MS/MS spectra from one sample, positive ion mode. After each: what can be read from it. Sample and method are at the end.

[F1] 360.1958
- HIGH, over 30%: 229.154 [C11H21N2O3+]
- MID, 10 to 30%: 70.067 / 104.052 [C4H10NS+] / 116.073 / 230.154 [C15H20NO+]
- LOW, up to 10%: 120.078 [C3H10N3O2+] / 181.092 / 183.152 / 184.146 / 201.105 [C9H17N2OS+] / 217.135 / 246.153 [C12H24NO2S+] / 263.137 [C14H19N2O3+ (loss of C2H11NOS)] / 264.141 [C15H22NOS+ (loss of CH8N2O3)]
Call: Likely formula C16H29N3O4S ([M+H]+, ion C16H30N3O4S+). Observed at 139 s.
Chance of each structure for C16H29N3O4S [M+H]+: 0.26 Met-Pro-Ile, CCC(C)C(NC(=O)C1CCCN1C(=O)C(N)CCSC)C(=O)O | 0.21 Met-Pro-Leu, CSCCC(N)C(=O)N1CCCC1C(=O)NC(CC(C)C)C(=O)O | 0.53 something else

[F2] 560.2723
- HIGH, over 30%: 169.096 / 245.113 [C10H17N2O5+]
- MID, 10 to 30%: 141.101 / 217.131 [C8H17N4O3+]
- LOW, up to 10%: 70.064 / 120.082 [C8H10N+] / 170.097 / 218.140 / 246.117 / 263.135 / 298.155 [C17H20N3O2+] / 316.165 [C17H22N3O3+] / 317.164 / 392.179
Call: [M+H]+ of C27H37N5O8; probably CC(N)C(=O)N1CCCC1C(=O)NC(Cc1ccccc1)C(=O)N1CCCC1C(=O)NC(CCC(=O)O)C(=O)O or a near isomer. Likely class: Polypeptides. Observed at 143 s.
Chance of each structure for C27H37N5O8 [M+H]+: 0.78 CC(N)C(=O)N1CCCC1C(=O)NC(Cc1ccccc1)C(=O)N1CCCC1C(=O)NC(CCC(=O)O)C(=O)O | 0.22 something else

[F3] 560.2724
- HIGH, over 30%: 169.095 / 245.114 [C10H17N2O5+]
- MID, 10 to 30%: 141.101 / 246.116
- LOW, up to 10%: 70.067 / 120.082 [C8H10N+] / 170.093 / 217.134 [C13H17N2O+] / 227.105 / 247.111 / 298.159 / 316.163 / 392.181 / 489.235
Call: [M+H]+ of C27H37N5O8; probably CC(N)C(=O)N1CCCC1C(=O)NC(Cc1ccccc1)C(=O)N1CCCC1C(=O)NC(CCC(=O)O)C(=O)O or a near isomer. Likely class: Polypeptides. Observed at 145 s.
Chance of each structure for C27H37N5O8 [M+H]+: 0.78 CC(N)C(=O)N1CCCC1C(=O)NC(Cc1ccccc1)C(=O)N1CCCC1C(=O)NC(CCC(=O)O)C(=O)O | 0.22 something else

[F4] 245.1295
- HIGH, over 30%: 120.082 [C8H10N+] / 154.073
- MID, 10 to 30%: 153.070 [C12H9+ (loss of C2H8N2O2)] / 155.075 / 172.112 [C12H14N+ (loss of C2H3NO2)] / 173.111 / 245.132
- LOW, up to 10%: 98.058 [C5H8NO+] / 118.064 [C8H8N+] / 119.049 [C8H7O+] / 149.076 / 151.012 / 158.064 / 212.758
Call: [M+H]+ of C14H16N2O2; probably cyclo(L-Phe-D-Pro), O=C1NC(Cc2ccccc2)C(=O)N2CCCC12 or a near isomer. Likely class: Carboxylic acids and derivatives. Observed at 147 s.
Chance of each structure for C14H16N2O2 [M+H]+: 0.79 cyclo(L-Phe-D-Pro), O=C1NC(Cc2ccccc2)C(=O)N2CCCC12 | 0.21 something else

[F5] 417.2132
- HIGH, over 30%: 127.085 [C6H11N2O+] / 155.080 [C7H11N2O2+]
- MID, 10 to 30%: 70.064 [C4H8N+] / 120.082 [C8H10N+] / 263.132 [C9H19N4O5+]
- LOW, up to 10%: 116.070 [C5H10NO2+] / 156.082 / 159.059 / 161.073 [C9H9N2O+] / 169.059 [C7H9N2O3+] / 202.101 / 216.122 / 217.133 [C13H17N2O+] / 244.165 [C11H22N3O3+]
Call: Tentative composition C21H29N4O5+. Observed at 149 s.
Chance of each structure for C21H28N4O5 [M+H]+: 0.10 NC(Cc1ccccc1)C(=O)N1CCCC1C(=O)NCC(=O)N1CCCC1C(=O)O | 0.05 NCC(=O)N1CCCC1C(=O)NC(Cc1ccccc1)C(=O)N1CCCC1C(=O)O (in silico) | 0.85 something else

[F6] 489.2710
- HIGH, over 30%: 116.070 [C5H10NO2+] / 136.073 / 183.147 [C10H19N2O+] / 211.143 [C11H19N2O2+] / 233.128 [C13H17N2O2+] / 245.128 [C14H17N2O2+] / 261.123 [C14H17N2O3+] / 279.136
- MID, 10 to 30%: 70.064 [C4H8N+] / 86.092 / 234.129 / 263.138 / 374.208 [C20H28N3O4+] / 376.181
Call: [M+H]+ of C25H36N4O6; a weak lead is CC(C)CC(N)C(=O)N1CCCC1C(=O)NC(Cc1ccc(O)cc1)C(=O)N1CCCC1C(=O)O or something close to it. Likely class: Polypeptides. Observed at 151 s.
Chance of each structure for C25H36N4O6 [M+H]+: 0.18 CC(C)CC(N)C(=O)N1CCCC1C(=O)NC(Cc1ccc(O)cc1)C(=O)N1CCCC1C(=O)O | 0.04 CCC(C)C(N)C(=O)N1CCCC1C(=O)NC(Cc1ccc(O)cc1)C(=O)N1CCCC1C(=O)O (in silico) | 0.78 something else

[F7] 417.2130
- HIGH, over 30%: 127.085 [C6H11N2O+] / 155.079
- MID, 10 to 30%: 70.066 [C4H8N+] / 116.072 [C5H10NO2+] / 120.079 [C8H10N+] / 156.084 / 217.128 [C8H17N4O3+] / 263.127 [C15H19O4+]
- LOW, up to 10%: 238.129 / 243.094 / 268.133 [C17H18NO2+] / 302.147 [C16H20N3O3+] / 309.162 [C19H21N2O2+] / 400.257
Call: Tentative composition C21H29N4O5+. Observed at 151 s.
Chance of each structure for C21H28N4O5 [M+H]+: 0.13 NC(Cc1ccccc1)C(=O)N1CCCC1C(=O)NCC(=O)N1CCCC1C(=O)O | 0.08 NCC(=O)N1CCCC1C(=O)NC(Cc1ccccc1)C(=O)N1CCCC1C(=O)O (in silico) | 0.79 something else

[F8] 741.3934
- HIGH, over 30%: 230.113
- MID, 10 to 30%: 183.150 [C10H19N2O+] / 217.131 / 231.111 / 240.171 [C12H22N3O2+] / 252.136 / 337.225 / 365.219 / 484.293 / 497.271 / 512.286 / 741.394 [precursor]
- LOW, up to 10%: 155.082 [C7H11N2O2+] / 284.133
Call: [M+H]+ of C36H52N8O9; a weak lead is CCC(C)C(NC(=O)C1CCCN1C(=O)CNC(=O)C1CCCN1C(=O)C(N)Cc1ccccc1)C(=O)N1CCCC1C(=O)NC(CC(N)=O)C(=O)O or something close to it. Likely class: Polypeptides. Observed at 156 s.
Chance of each structure for C36H52N8O9 [M+H]+: 0.67 CCC(C)C(NC(=O)C1CCCN1C(=O)CNC(=O)C1CCCN1C(=O)C(N)Cc1ccccc1)C(=O)N1CCCC1C(=O)NC(CC(N)=O)C(=O)O | 0.33 something else

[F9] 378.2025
- HIGH, over 30%: 86.093 / 120.081 [C8H10N+] / 157.061 [C6H9N2O3+] / 167.079 / 175.071 [C6H11N2O4+] / 183.150 [C10H19N2O+] / 184.103 / 195.077 [C9H11N2O3+] / 212.102 [C9H14N3O3+] / 229.155 [C11H21N2O3+] / 300.118 / 309.140
- MID, 10 to 30%: 201.118 / 263.139 [C14H19N2O3+]
Call: Tentative composition C19H28N3O5+. This scan alone may not settle the call. Observed at 157 s.

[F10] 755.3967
- HIGH, over 30%: 212.103 [C9H14N3O3+] / 229.154 / 440.249
- MID, 10 to 30%: 184.107 [C8H14N3O2+] / 230.157 / 316.148 / 343.197 / 441.255
- LOW, up to 10%: 167.080 / 195.075 / 213.105 / 423.221 / 442.253 / 527.244
Call: Likely formula C33H54N8O12 ([M+H]+, ion C33H55N8O12+). Observed at 157 s.

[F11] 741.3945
- HIGH, over 30%: 155.081 / 230.114 / 337.222 / 512.283 / 741.391 [precursor]
- MID, 10 to 30%: 217.134 [C13H17N2O+] / 252.138 [C17H18NO+] / 285.200 / 365.220 / 366.223 / 440.251 / 484.296 / 485.283 / 513.294
Call: [M+H]+ of C36H52N8O9; a weak lead is CCC(C)C(NC(=O)C1CCCN1C(=O)CNC(=O)C1CCCN1C(=O)C(N)Cc1ccccc1)C(=O)N1CCCC1C(=O)NC(CC(N)=O)C(=O)O or something close to it. Observed at 157 s.
Chance of each structure for C36H52N8O9 [M+H]+: 0.61 CCC(C)C(NC(=O)C1CCCN1C(=O)CNC(=O)C1CCCN1C(=O)C(N)Cc1ccccc1)C(=O)N1CCCC1C(=O)NC(CC(N)=O)C(=O)O | 0.03 CC(C)CC(NC(=O)C1CCCN1C(=O)CNC(=O)C1CCCN1C(=O)C(N)Cc1ccccc1)C(=O)N1CCCC1C(=O)NC(CC(N)=O)C(=O)O (in silico) | 0.36 something else

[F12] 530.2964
- HIGH, over 30%: 229.153 [C11H21N2O3+]
- MID, 10 to 30%: 127.085 / 155.081 [C7H11N2O2+] / 230.156 / 286.174 / 302.150 [C16H20N3O3+]
- LOW, up to 10%: 120.081 [C8H10N+] / 156.080 [C11H10N+] / 217.132 [C13H17N2O+] / 227.105 [C15H15O2+] / 245.129 [C14H17N2O2+] / 284.127 / 334.987 / 383.220
Call: Likely formula C27H39N5O6 ([M+H]+, ion C27H40N5O6+). This scan alone may not settle the call. Observed at 158 s.
Chance of each structure for C27H39N5O6 [M+H]+: 0.26 CCC(C)C(NC(=O)C1CCCN1C(=O)CNC(=O)C1CCCN1C(=O)C(N)Cc1ccccc1)C(=O)O | 0.06 CC(C)CC(NC(=O)C1CCCN1C(=O)CNC(=O)C1CCCN1C(=O)C(N)Cc1ccccc1)C(=O)O (in silico) | 0.03 CCC(C)C(NC(=O)C1CCCN1C(=O)C(Cc1ccccc1)NC(=O)C1CCCN1C(=O)CN)C(=O)O | 0.65 something else

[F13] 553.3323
- HIGH, over 30%: 200.138 / 229.155 [C11H21N2O3+] / 326.206
- MID, 10 to 30%: 327.212 / 328.208
- LOW, up to 10%: 136.080 / 183.148 / 204.072 [C5H10N5O4+] / 230.159 / 248.066 [C11H10N3O4+] / 258.084 / 297.143 / 344.177 / 439.203
Call: [M+H]+ of C26H44N6O7; a weak lead is CCC(C)C(NC(=O)C(N)CC(N)=O)C(=O)N1CCCC1C(=O)N1CCCC1C(=O)NC(CC(C)C)C(=O)O or something close to it. Likely class: Polypeptides. This scan alone may not settle the call. Observed at 160 s.
Chance of each structure for C26H44N6O7 [M+H]+: 0.28 CCC(C)C(NC(=O)C(N)CC(N)=O)C(=O)N1CCCC1C(=O)N1CCCC1C(=O)NC(CC(C)C)C(=O)O | 0.08 CCC(C)C(NC(=O)C1CCCN1C(=O)C1CCCN1C(=O)C(NC(=O)C(N)CC(N)=O)C(C)CC)C(=O)O (in silico) | 0.64 something else

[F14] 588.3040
- HIGH, over 30%: 217.131 [C8H17N4O3+] / 227.101 / 229.127 [C9H17N4O3+] / 344.183
- MID, 10 to 30%: 84.041 / 183.144 / 199.109 [C9H15N2O3+] / 211.145 [C11H19N2O2+] / 218.128 [C12H16N3O+] / 230.114 [C9H16N3O4+] / 245.125 [C9H17N4O4+] / 247.125 [C17H15N2+] / 326.179 / 491.245 [C24H35N4O7+ (loss of C5H7NO)]
Call: Likely formula C29H41N5O8 ([M+H]+, ion C29H42N5O8+). This scan alone may not settle the call. Observed at 162 s.

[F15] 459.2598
- HIGH, over 30%: 169.133 [C9H17N2O+] / 263.142 / 360.192 [C19H26N3O4+ (loss of C5H9NO)]
- MID, 10 to 30%: 197.131 [C15H17+] / 361.196
- LOW, up to 10%: 70.064 [C4H8N+] / 98.062 [C5H8NO+] / 156.107 / 166.090 / 189.087 / 251.140 / 264.150 [C17H18N3+] / 318.216 / 348.189
Call: Likely formula C24H34N4O5 ([M+H]+, ion C24H35N4O5+). Likely class: Polypeptides. This scan alone may not settle the call. Observed at 163 s.
Chance of each structure for C24H34N4O5 [M+H]+: 0.16 CC(C)C(N)C(=O)N1CCCC1C(=O)N1CCCC1C(=O)NC(Cc1ccccc1)C(=O)O (in silico) | 0.84 something else

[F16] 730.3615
- HIGH, over 30%: 244.165 [C11H22N3O3+] / 730.356 [precursor]
- MID, 10 to 30%: 129.100 / 217.135 / 226.157 / 229.146 / 245.163 / 340.131
- LOW, up to 10%: 101.102 / 147.117 [C11H15+] / 360.188 / 459.201 / 461.279 / 488.276
Call: Likely formula C35H51N7O8S ([M+H]+, ion C35H52N7O8S+). Likely class: Polypeptides. This scan alone may not settle the call. Observed at 164 s.
Chance of each structure for C35H51N7O8S [M+H]+: 0.20 CSCCC(NC(=O)C1CCC(=O)N1)C(=O)N1CCCC1C(=O)NC(Cc1ccccc1)C(=O)N1CCCC1C(=O)NC(CCCCN)C(=O)O (in silico) | 0.80 something else

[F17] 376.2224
- HIGH, over 30%: 120.080 [C8H10N+] / 229.153 [C11H21N2O3+]
- MID, 10 to 30%: 103.053 [C8H7+] / 230.155 / 263.131 / 308.165 / 352.152 / 354.153
- LOW, up to 10%: 71.064 / 111.071 / 129.100 [C6H13N2O+] / 246.093 / 255.175 [C18H23O+] / 299.135 [C17H19N2O3+ (loss of C3H11NO)]
Call: Tentative composition C20H30N3O4+. This scan alone may not settle the call. Observed at 164 s.
Chance of each structure for C20H29N3O4 [M+H]+: 0.24 Phe-Pro-Ile, CCC(C)C(NC(=O)C1CCCN1C(=O)C(N)Cc1ccccc1)C(=O)O | 0.06 CC(C)C(NC(=O)C1CCN(C(=O)C(N)Cc2ccccc2)CC1)C(=O)O | 0.70 something else

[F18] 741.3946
- HIGH, over 30%: 155.081 [C7H11N2O2+] / 230.114 / 337.225 / 484.297 / 512.286 / 741.389 [precursor]
- MID, 10 to 30%: 183.147 / 217.135 [C13H17N2O+] / 252.136 / 284.143 / 338.224 [C21H28N3O+] / 365.221 / 399.204 / 485.298
Call: [M+H]+ of C36H52N8O9; a weak lead is CCC(C)C(NC(=O)C1CCCN1C(=O)CNC(=O)C1CCCN1C(=O)C(N)Cc1ccccc1)C(=O)N1CCCC1C(=O)NC(CC(N)=O)C(=O)O or something close to it. Observed at 166 s.
Chance of each structure for C36H52N8O9 [M+H]+: 0.53 CCC(C)C(NC(=O)C1CCCN1C(=O)CNC(=O)C1CCCN1C(=O)C(N)Cc1ccccc1)C(=O)N1CCCC1C(=O)NC(CC(N)=O)C(=O)O | 0.03 CC(C)CC(NC(=O)C1CCCN1C(=O)CNC(=O)C1CCCN1C(=O)C(N)Cc1ccccc1)C(=O)N1CCCC1C(=O)NC(CC(N)=O)C(=O)O (in silico) | 0.44 something else

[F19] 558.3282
- HIGH, over 30%: 263.139 [C14H19N2O3+] / 360.191
- MID, 10 to 30%: 264.141 / 361.191
- LOW, up to 10%: 72.078 / 98.062 / 171.150 [C9H19N2O+] / 195.110 / 199.141 / 213.121 [C5H17N4O5+] / 217.118 [C9H17N2O4+] / 227.086 [C18H11+] / 259.151 / 362.195
Call: [M+H]+ of C29H43N5O6; probably CC(C)C(N)C(=O)NC(C(=O)N1CCCC1C(=O)N1CCCC1C(=O)NC(Cc1ccccc1)C(=O)O)C(C)C or a near isomer. Likely class: Polypeptides. Observed at 166 s.
Chance of each structure for C29H43N5O6 [M+H]+: 0.76 CC(C)C(N)C(=O)NC(C(=O)N1CCCC1C(=O)N1CCCC1C(=O)NC(Cc1ccccc1)C(=O)O)C(C)C | 0.24 something else

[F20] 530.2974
- HIGH, over 30%: 155.081 [C7H11N2O2+] / 229.154 [C11H21N2O3+]
- MID, 10 to 30%: 127.085 / 217.132 / 286.175
- LOW, up to 10%: 70.064 [C4H8N+] / 120.082 [C8H10N+] / 183.149 [C10H19N2O+] / 230.157 / 245.134 [C19H17+] / 252.132 / 284.131 / 302.147 / 383.227
Call: [M+H]+ of C27H39N5O6; a weak lead is CCC(C)C(NC(=O)C1CCCN1C(=O)C(Cc1ccccc1)NC(=O)C1CCCN1C(=O)CN)C(=O)O or something close to it. Likely class: Polypeptides. Observed at 167 s.
Chance of each structure for C27H39N5O6 [M+H]+: 0.22 CCC(C)C(NC(=O)C1CCCN1C(=O)C(Cc1ccccc1)NC(=O)C1CCCN1C(=O)CN)C(=O)O | 0.17 CC(C)CC(NC(=O)C1CCCN1C(=O)C(Cc1ccccc1)NC(=O)C1CCCN1C(=O)CN)C(=O)O | 0.03 CCC(C)C(NC(=O)C1CCCN1C(=O)C(Cc1ccccc1)NC(=O)CNC(=O)C1CCCN1)C(=O)O (in silico) | 0.58 something else

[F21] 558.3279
- HIGH, over 30%: 263.140 / 360.192
- MID, 10 to 30%: 264.142 / 361.192
- LOW, up to 10%: 70.065 / 126.056 [C6H8NO2+] / 166.090 / 167.117 / 171.150 / 195.108 [C5H15N4O4+] / 197.122 / 199.142 / 245.119 / 328.208 [C17H30NO5+]
Call: [M+H]+ of C29H43N5O6; probably CC(C)C(N)C(=O)NC(C(=O)N1CCCC1C(=O)N1CCCC1C(=O)NC(Cc1ccccc1)C(=O)O)C(C)C or a near isomer. Likely class: Polypeptides. Observed at 168 s.
Chance of each structure for C29H43N5O6 [M+H]+: 0.77 CC(C)C(N)C(=O)NC(C(=O)N1CCCC1C(=O)N1CCCC1C(=O)NC(Cc1ccccc1)C(=O)O)C(C)C | 0.23 something else

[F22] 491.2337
- HIGH, over 30%: 201.107 [C9H17N2OS+] / 217.133 [C13H17N2O+] / 218.136 / 229.097 / 229.157 / 245.128 [C14H17N2O2+] / 263.138 / 376.169
- MID, 10 to 30%: 116.071 [C5H10NO2+] / 120.080 [C8H10N+] / 142.063 / 231.090 / 285.169 / 358.150
Call: Tentative composition C24H35N4O5S+. Observed at 170 s.

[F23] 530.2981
- HIGH, over 30%: 155.080 / 229.155 [C11H21N2O3+]
- MID, 10 to 30%: 127.084 / 217.135 [C13H17N2O+] / 230.157 / 383.228 [C18H31N4O5+]
- LOW, up to 10%: 120.079 [C8H10N+] / 245.129 [C14H17N2O2+] / 256.143 / 284.141 / 286.176 [C13H24N3O4+] / 302.150 [C16H20N3O3+] / 384.228 / 393.211
Call: [M+H]+ of C27H39N5O6; a weak lead is CCC(C)C(NC(=O)C1CCCN1C(=O)C(Cc1ccccc1)NC(=O)C1CCCN1C(=O)CN)C(=O)O or something close to it. Likely class: Polypeptides. Observed at 172 s.
Chance of each structure for C27H39N5O6 [M+H]+: 0.23 CCC(C)C(NC(=O)C1CCCN1C(=O)C(Cc1ccccc1)NC(=O)C1CCCN1C(=O)CN)C(=O)O | 0.17 CC(C)CC(NC(=O)C1CCCN1C(=O)C(Cc1ccccc1)NC(=O)C1CCCN1C(=O)CN)C(=O)O | 0.03 CCC(C)C(NC(=O)C1CCCN1C(=O)C(Cc1ccccc1)NC(=O)CNC(=O)C1CCCN1)C(=O)O (in silico) | 0.57 something else

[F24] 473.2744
- HIGH, over 30%: 217.129 [C8H17N4O3+] / 229.155 [C11H21N2O3+]
- MID, 10 to 30%: 218.139 [C10H20NO4+] / 247.050
- LOW, up to 10%: 70.063 / 98.055 / 116.064 / 195.148 [C11H19N2O+] / 201.060 [C6H9N4O4+] / 230.151 [C10H20N3O3+] / 244.127 [C10H18N3O4+] / 245.124 [C9H17N4O4+] / 376.225 [C20H30N3O4+ (loss of C5H7NO)] / 384.213 [C23H30NO4+ (loss of C2H7N3O)]
Call: Likely formula C25H36N4O5 ([M+H]+, ion C25H37N4O5+). Likely class: Polypeptides. This scan alone may not settle the call. Observed at 172 s.
Chance of each structure for C25H36N4O5 [M+H]+: 0.15 CCC(C)C(NC(=O)C1CCCN1C(=O)C(Cc1ccccc1)NC(=O)C1CCCN1)C(=O)O (in silico) | 0.03 CC(C)CC(NC(=O)C1CCCN1C(=O)C(Cc1ccccc1)NC(=O)C1CCCN1)C(=O)O (in silico) | 0.82 something else

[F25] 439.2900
- HIGH, over 30%: 229.154 [C11H21N2O3+] / 326.205 [C16H28N3O4+]
- MID, 10 to 30%: 98.057 / 120.081 [C8H10N+] / 183.174 [C12H23O+] / 211.146 / 271.138 [C11H19N4O4+] / 327.208
- LOW, up to 10%: 126.062 / 136.075 [C8H10NO+] / 185.164 [C10H21N2O+] / 197.165 [C11H21N2O+] / 213.108 / 226.146
Call: Tentative composition C22H39N4O5+. This scan alone may not settle the call. Observed at 174 s.

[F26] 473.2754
- HIGH, over 30%: 229.154 [C11H21N2O3+]
- MID, 10 to 30%: 120.081 [C8H10N+] / 215.117 [C13H15N2O+] / 217.139 / 246.066 [C15H8N3O+] / 247.055 / 263.145 [C19H19O+] / 452.173
- LOW, up to 10%: 129.100 [C6H13N2O+] / 148.081 / 157.128 / 184.075 [C12H10NO+] / 251.108 [C17H15O2+] / 321.053
Call: Likely formula C25H36N4O5 ([M+H]+, ion C25H37N4O5+). Likely class: Polypeptides. This scan alone may not settle the call. Observed at 175 s.
Chance of each structure for C25H36N4O5 [M+H]+: 0.15 CCC(C)C(NC(=O)C1CCCN1C(=O)C(Cc1ccccc1)NC(=O)C1CCCN1)C(=O)O (in silico) | 0.03 CC(C)CC(NC(=O)C1CCCN1C(=O)C(Cc1ccccc1)NC(=O)C1CCCN1)C(=O)O (in silico) | 0.82 something else

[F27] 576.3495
- HIGH, over 30%: 110.072 [C5H8N3+] / 183.146 / 211.141 [C6H19N4O4+] / 223.155 / 229.154 [C11H21N2O3+] / 251.148 / 326.210
- MID, 10 to 30%: 178.134 [C10H16N3+] / 210.089 / 230.165 [C14H20N3+] / 252.149 / 461.292 / 566.212 / 574.259
Call: Tentative composition C28H46N7O6+. Observed at 177 s.
Chance of each structure for C28H45N7O6 [M+H]+: 0.11 CC(C)CC(NC(=O)C1CCCN1C(=O)C(CC(C)C)NC(=O)C(N)Cc1cnc[nH]1)C(=O)N1CCCC1C(=O)O | 0.09 CC(C)CC(N)C(=O)NC(Cc1cnc[nH]1)C(=O)N1CCCC1C(=O)NC(CC(C)C)C(=O)N1CCCC1C(=O)O (in silico) | 0.80 something else

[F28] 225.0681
- HIGH, over 30%: 179.060 [C12H7N2+ (loss of CH2O2)] / 207.054 [C13H7N2O+ (loss of H2O)]
- MID, 10 to 30%: 197.075 / 208.060
- LOW, up to 10%: 152.054 / 153.043 / 154.058 / 170.066 / 171.056 [C10H7N2O+ (loss of C3H2O)] / 180.065 / 181.070 / 187.033 / 195.905 / 197.837
Call: [M+H]+ of C13H8N2O2; best candidate, uncertain: phenazine-1-carboxylic acid, O=C(O)c1cccc2nc3ccccc3nc12. This scan alone may not settle the call. Observed at 179 s.
Chance of each structure for C13H8N2O2 [M+H]+: 0.54 phenazine-1-carboxylic acid, O=C(O)c1cccc2nc3ccccc3nc12 | 0.46 something else

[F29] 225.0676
- HIGH, over 30%: 179.059 [C12H7N2+ (loss of CH2O2)] / 207.055 [C13H7N2O+ (loss of H2O)]
- MID, 10 to 30%: 152.048 [C11H6N+ (loss of C2H3NO2)] / 180.064 / 181.077 [C12H9N2+ (loss of CO2)] / 197.069 [C12H9N2O+ (loss of CO)] / 208.056 / 225.069
- LOW, up to 10%: 102.033 [C7H4N+] / 143.052 / 170.067 / 171.059 / 173.925 / 198.088
Call: Likely phenazine-1-carboxylic acid, O=C(O)c1cccc2nc3ccccc3nc12 (C13H8N2O2, [M+H]+). This scan alone may not settle the call. Observed at 181 s.
Chance of each structure for C13H8N2O2 [M+H]+: 0.80 phenazine-1-carboxylic acid, O=C(O)c1cccc2nc3ccccc3nc12 | 0.20 something else

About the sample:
Organism: Pseudomonas aeruginosa
Instrument: microTOF LC
Extract: ethyl acetate/methanol
Strain: PA14
Genotype: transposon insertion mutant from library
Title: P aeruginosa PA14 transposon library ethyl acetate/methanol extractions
Keywords: proteomics
